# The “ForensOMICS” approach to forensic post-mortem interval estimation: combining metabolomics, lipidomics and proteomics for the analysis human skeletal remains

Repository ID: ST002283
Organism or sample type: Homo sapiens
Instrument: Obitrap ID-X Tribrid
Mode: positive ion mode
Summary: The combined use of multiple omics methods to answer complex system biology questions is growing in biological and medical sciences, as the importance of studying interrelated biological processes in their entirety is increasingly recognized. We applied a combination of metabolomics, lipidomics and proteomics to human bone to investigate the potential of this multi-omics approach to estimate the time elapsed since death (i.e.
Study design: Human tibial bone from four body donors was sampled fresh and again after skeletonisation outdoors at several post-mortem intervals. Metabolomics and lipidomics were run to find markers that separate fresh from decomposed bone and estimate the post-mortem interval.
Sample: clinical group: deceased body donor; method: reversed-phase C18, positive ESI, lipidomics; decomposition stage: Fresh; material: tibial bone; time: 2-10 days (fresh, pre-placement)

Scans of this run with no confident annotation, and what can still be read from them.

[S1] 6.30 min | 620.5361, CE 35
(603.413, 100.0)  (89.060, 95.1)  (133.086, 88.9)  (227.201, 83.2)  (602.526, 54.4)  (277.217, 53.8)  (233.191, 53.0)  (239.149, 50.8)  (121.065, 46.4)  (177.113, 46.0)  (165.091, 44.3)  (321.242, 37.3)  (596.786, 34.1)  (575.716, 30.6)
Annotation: Tentative composition C39H71O5+. What was isolated is the M+1 isotope of that ion. Confidence 0.80. The spectrum may be mixed.

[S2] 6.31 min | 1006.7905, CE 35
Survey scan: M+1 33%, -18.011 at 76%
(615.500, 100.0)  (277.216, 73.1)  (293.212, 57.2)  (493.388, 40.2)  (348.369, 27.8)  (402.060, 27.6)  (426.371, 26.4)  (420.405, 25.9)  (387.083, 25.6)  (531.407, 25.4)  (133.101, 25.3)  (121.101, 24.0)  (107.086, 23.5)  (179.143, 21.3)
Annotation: Fragments with one fitting formula: 121.101 C9H13+, 107.086 C8H11+.

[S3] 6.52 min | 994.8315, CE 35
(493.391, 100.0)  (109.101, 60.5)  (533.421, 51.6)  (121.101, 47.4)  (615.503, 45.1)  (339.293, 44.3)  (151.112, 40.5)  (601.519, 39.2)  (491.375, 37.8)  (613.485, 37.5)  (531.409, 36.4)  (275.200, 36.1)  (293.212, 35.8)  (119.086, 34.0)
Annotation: Fragments with one fitting formula: 151.112 C10H15O+, 121.101 C9H13+, 119.086 C9H11+, 109.101 C8H13+.
